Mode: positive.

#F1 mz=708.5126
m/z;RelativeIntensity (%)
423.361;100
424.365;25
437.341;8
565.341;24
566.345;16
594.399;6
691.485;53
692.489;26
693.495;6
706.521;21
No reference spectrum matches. Tentative formulas, best first: C46H66N3O3+ (74% of fragment height). Neutral losses: NH3 to 691.485. Retention time: 10.6 min.

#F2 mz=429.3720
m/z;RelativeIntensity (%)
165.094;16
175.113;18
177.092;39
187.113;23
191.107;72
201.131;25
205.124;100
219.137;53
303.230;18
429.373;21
Composition C29H49O2+; not identified further. This scan alone may not settle the call. Retention time: 10.1 min.

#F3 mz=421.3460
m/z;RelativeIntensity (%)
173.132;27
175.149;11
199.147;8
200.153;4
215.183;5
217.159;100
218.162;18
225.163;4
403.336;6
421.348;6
Tentative composition C30H45O+. This scan alone may not settle the call. Confidence 0.76. Retention time: 9.6 min.
Peak assignments: 421.348 precursor | 403.336 C30H43+ (H2O lost) | 225.163 C17H21+ | 217.159 C15H21O+ | 175.149 C13H19+ | 173.132 C13H17+

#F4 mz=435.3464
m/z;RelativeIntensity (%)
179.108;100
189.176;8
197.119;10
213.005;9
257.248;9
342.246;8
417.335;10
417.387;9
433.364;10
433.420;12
Tentative composition C27H47O4+. Retention time: 9.6 min.

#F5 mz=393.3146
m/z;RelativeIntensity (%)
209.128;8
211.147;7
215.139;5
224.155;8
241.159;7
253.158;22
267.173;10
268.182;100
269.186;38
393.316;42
C28H41O+; most likely C28H40O as [M+H]+. No structure assigned. This scan alone may not settle the call. Confidence 0.79. Retention time: 9.9 min.
Peak assignments: 393.316 precursor | 268.182 C19H24O+• | 267.173 C19H23O+ | 253.158 C18H21O+ | 241.159 C17H21O+
Structure candidates for C28H40O [M+H]+, most likely first: Ergosta-4,6,8(14),22-tetraen-3-one, CC(C)C(C)C=CC(C)C1CCC2=C3C=CC4=CC(=O)CCC4(C)C3CCC21C 22% | C=C(C=CC(C)C1CCC2C3=CC=C4CCCCC4(C)C3CCC21C)C(C)C=O 5% | CC(C)C(C)C=CC(C)C1C=CC2C3=C(CCC21C)C1(C)CCC(=O)CC1=CC3 (in silico) 3% | none of these 70%

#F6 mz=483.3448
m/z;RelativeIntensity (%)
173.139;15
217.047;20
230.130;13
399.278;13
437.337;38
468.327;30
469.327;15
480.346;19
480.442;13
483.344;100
Tentative composition C31H47O4+. This scan alone may not settle the call. Retention time: 9.7 min.

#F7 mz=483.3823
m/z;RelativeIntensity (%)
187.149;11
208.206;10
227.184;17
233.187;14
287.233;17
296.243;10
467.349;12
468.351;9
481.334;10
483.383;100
Tentative composition C32H51O3+. This scan alone may not settle the call. Retention time: 9.8 min.

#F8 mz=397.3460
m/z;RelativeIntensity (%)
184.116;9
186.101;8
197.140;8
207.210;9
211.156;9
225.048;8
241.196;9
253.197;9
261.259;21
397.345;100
Tentative composition C28H45O+. Retention time: 10.3 min.

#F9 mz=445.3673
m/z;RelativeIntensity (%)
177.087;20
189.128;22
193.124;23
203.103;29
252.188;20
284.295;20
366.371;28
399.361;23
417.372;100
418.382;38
Tentative composition C29H49O3+. Much of the strong signal is not assigned to this ion. Retention time: 9.7 min.

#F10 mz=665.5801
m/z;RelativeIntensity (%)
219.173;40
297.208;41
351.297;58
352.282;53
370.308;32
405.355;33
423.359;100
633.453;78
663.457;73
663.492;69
Tentative composition C40H77N2O5+. This scan alone may not settle the call. Retention time: 10.4 min.

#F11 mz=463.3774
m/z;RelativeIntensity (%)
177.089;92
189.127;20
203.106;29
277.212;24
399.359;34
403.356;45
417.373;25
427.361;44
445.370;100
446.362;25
Tentative composition C29H51O4+. Retention time: 9.9 min.

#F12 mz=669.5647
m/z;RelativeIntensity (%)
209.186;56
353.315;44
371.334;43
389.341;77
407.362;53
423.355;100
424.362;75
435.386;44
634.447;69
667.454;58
Tentative composition C40H77O7+. This scan alone may not settle the call. Much of the strong signal is not assigned to this ion. Retention time: 10.1 min.

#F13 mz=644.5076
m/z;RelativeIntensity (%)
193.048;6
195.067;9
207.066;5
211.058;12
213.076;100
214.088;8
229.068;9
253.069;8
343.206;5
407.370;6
Tentative composition C36H70NO8+. This scan alone may not settle the call. Confidence 0.69. Retention time: 10.3 min.
Peak assignments: 213.076 C10H13O5+ | 207.066 C11H11O4+

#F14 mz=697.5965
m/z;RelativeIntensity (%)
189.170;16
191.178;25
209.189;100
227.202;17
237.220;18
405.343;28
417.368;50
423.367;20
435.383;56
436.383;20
Composition C42H81O7+; not identified further. This scan alone may not settle the call. Retention time: 10.6 min.

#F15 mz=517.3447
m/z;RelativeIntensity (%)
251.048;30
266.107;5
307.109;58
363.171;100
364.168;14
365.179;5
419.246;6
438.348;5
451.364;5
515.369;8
C31H50O4P+; most likely C31H49O4P as [M+H]+. No structure assigned. Class: Organic phosphoric acids and derivatives. This scan alone may not settle the call. Confidence 0.86. Retention time: 9.8 min.
Peak assignments: 363.171 C20H28O4P+ | 307.109 C16H20O4P+
Structure candidates for C31H49O4P [M+H]+, most likely first: CC(C)OP(=O)(Oc1ccc(C(C)(C)C)cc1C(C)(C)C)Oc1ccc(C(C)(C)C)cc1C(C)(C)C (in silico) 11% | CCCOP(=O)(Oc1ccc(C(C)(C)C)cc1C(C)(C)C)Oc1ccc(C(C)(C)C)cc1C(C)(C)C (in silico) 5% | none of these 84%

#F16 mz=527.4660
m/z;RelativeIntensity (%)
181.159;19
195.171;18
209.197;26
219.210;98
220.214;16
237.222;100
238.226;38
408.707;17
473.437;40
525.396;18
Composition C32H63O5+; not identified further. Retention time: 9.6 min.

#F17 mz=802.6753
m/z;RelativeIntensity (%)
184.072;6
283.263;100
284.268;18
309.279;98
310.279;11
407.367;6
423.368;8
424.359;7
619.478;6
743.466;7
Tentative composition C46H92NO9+. Confidence 0.71. Retention time: 10.4 min.
Peak assignments: 619.478 C34H67O9+ | 407.367 C30H47+ | 309.279 C20H37O2+ | 283.263 C18H35O2+
Structure candidates for C46H88O9 [M+NH4]+, most likely first: CCCCCCCCC=CCCCCCCCC(=O)OCCOCCOCCOCCOCCOCCOC(=O)CCCCCCCCCCCCCCC (in silico) 19% | none of these 81%

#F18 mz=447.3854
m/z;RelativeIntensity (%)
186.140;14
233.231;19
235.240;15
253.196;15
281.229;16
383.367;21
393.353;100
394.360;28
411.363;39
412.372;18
Tentative composition C29H51O3+. This scan alone may not settle the call. Confidence 0.79. Retention time: 10.5 min.
Peak assignments: 411.363 C29H47O+ (2 H2O lost) | 394.360 C29H46+• | 393.353 C29H45+ (3 H2O lost) | 383.367 C28H47+ (CH2O2 + H2O lost) | 186.140 C14H18+•
Structure candidates for C29H50O3 [M+H]+, most likely first: 3,7,16-Trihydroxystigmast-5-ene, CCC(CCC(C)C1C(O)CC2C3C(O)C=C4CC(O)CCC4(C)C3CCC21C)C(C)C 9% | CC(CCC(C)C1C(O)CC2C3CCC4CC(O)CCC4(C)C3CC(O)C21C)C1CC1C 4% | none of these 87%

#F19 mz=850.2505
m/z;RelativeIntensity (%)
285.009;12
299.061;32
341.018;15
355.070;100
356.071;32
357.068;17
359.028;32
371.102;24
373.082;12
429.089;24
Likely siloxane background ion. Confidence 0.95. Retention time: 10.5 min.

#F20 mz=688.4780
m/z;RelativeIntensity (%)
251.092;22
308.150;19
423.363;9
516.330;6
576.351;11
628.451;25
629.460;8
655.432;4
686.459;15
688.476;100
Tentative composition C38H67NNaO8+. This scan alone may not settle the call. Confidence 0.70. Retention time: 9.7 min.
Peak assignments: 688.476 precursor | 629.460 C36H64NNaO6+• | 628.451 C36H63NNaO6+ (C2H4O2 lost) | 576.351 C30H51NNaO8+ | 516.330 C28H47NNaO6+ | 423.363 C30H47O+ | 308.150 C16H22NO5+ | 251.092 C13H15O5+

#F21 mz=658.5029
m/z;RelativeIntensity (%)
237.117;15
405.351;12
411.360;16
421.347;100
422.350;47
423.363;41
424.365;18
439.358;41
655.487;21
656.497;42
Tentative composition C40H68NO6+. Confidence 0.57. Retention time: 9.9 min.
Peak assignments: 439.358 C30H47O2+ | 423.363 C30H47O+ | 421.347 C30H45O+ | 411.360 C29H47O+ | 405.351 C30H45+
Structure candidates for C40H64O6 [M+NH4]+, most likely first: CC1(C)CCC2(C(=O)O)CCC3(C)C(=CCC4C5(C)CCC(OC(=O)CCCCCCCCC(=O)O)C(C)(C)C5CCC43C)C2C1 14% | none of these 86%

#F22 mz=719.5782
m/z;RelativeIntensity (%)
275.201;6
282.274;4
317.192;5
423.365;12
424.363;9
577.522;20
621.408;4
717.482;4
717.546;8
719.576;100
Composition C42H80NaO7+; not identified further. Another ion of the same compound would help confirm this. Retention time: 10.6 min.

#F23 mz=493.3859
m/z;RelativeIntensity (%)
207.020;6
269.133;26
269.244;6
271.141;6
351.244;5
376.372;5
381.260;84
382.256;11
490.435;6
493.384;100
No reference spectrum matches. No confident formula. Retention time: 10.5 min.

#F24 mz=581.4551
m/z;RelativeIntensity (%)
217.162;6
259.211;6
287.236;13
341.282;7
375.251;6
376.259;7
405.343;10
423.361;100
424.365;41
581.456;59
Tentative composition C38H61O4+. Confidence 0.81. Retention time: 10.5 min.
Peak assignments: 581.456 precursor | 423.361 C30H47O+ | 341.282 C24H37O+ | 287.236 C20H31O+

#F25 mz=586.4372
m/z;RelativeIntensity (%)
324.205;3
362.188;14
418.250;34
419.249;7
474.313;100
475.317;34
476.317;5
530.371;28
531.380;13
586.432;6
C36H61NO3P+; most likely C36H60NO3P as [M+H]+. No structure assigned. Confidence 0.82. Retention time: 10.7 min.
Peak assignments: 586.432 precursor | 531.380 C32H54NO3P+• | 474.313 C28H45NO3P+ | 418.250 C24H37NO3P+ | 362.188 C20H29NO3P+
Structure candidates for C36H60NO3P [M+H]+, most likely first: CCCCN(CCCC)P(=O)(Oc1ccc(C(C)(C)C)cc1C(C)(C)C)Oc1ccc(C(C)(C)C)cc1C(C)(C)C (in silico) 11% | CC(C)(C)c1cc(C(C)(C)C)c(OP(N)(=O)Oc2c(C(C)(C)C)cc(C(C)(C)C)cc2C(C)(C)C)c(C(C)(C)C)c1 (in silico) 3% | none of these 86%

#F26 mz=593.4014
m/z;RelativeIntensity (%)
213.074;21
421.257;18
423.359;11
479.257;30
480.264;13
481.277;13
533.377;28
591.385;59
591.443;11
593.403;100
Tentative composition C32H58NaO8+. This scan alone may not settle the call. Retention time: 9.6 min.

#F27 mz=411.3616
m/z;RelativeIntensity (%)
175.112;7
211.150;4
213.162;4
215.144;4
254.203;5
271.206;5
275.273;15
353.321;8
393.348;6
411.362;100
Composition C29H47O+; not identified further. Retention time: 10.6 min.

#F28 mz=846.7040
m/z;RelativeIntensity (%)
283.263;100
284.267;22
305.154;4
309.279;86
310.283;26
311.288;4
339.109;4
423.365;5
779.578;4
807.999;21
C48H96NO10+; most likely C48H92O10 as [M+NH4]+. No structure assigned. Class: Glycerolipids. Confidence 0.87. Retention time: 10.2 min.
Peak assignments: 309.279 C20H37O2+ | 305.154 C21H21O2+ | 283.263 C18H35O2+
Structure candidates for C48H92O10 [M+NH4]+, most likely first: CCCCCCCCC=CCCCCCCCC(=O)OCCOCCOCCOCCOCCOCCOCCOC(=O)CCCCCCCCCCCCCCC (in silico) 22% | none of these 78%

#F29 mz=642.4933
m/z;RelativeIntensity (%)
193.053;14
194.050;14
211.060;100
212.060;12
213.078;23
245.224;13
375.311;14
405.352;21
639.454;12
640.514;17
Tentative composition C36H68NO8+. Another ion of the same compound would help confirm this. Confidence 0.82. Retention time: 10.4 min.
Peak assignments: 375.311 C21H43O5+ | 213.078 C13H11NO2+• | 211.060 C10H11O5+

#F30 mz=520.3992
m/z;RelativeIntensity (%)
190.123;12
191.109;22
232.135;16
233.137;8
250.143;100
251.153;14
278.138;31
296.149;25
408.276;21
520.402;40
Tentative composition C31H54NO5+. This scan alone may not settle the call. Confidence 0.77. Retention time: 9.6 min.
Peak assignments: 520.402 precursor | 408.276 C23H38NO5+ | 296.149 C15H22NO5+ | 278.138 C15H20NO4+ | 251.153 C14H21NO3+• | 250.143 C14H20NO3+ | 233.137 C11H21O5+ | 190.123 C12H16NO+

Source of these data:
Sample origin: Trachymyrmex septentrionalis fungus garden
Instrument: maXis
Study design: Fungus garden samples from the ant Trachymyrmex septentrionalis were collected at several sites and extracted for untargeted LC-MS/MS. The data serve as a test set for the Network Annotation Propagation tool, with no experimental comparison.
Extract: dichloromethane/methanol
Method: C18 reversed phase, ESI, maXis Q-TOF
Material: fungus garden
Data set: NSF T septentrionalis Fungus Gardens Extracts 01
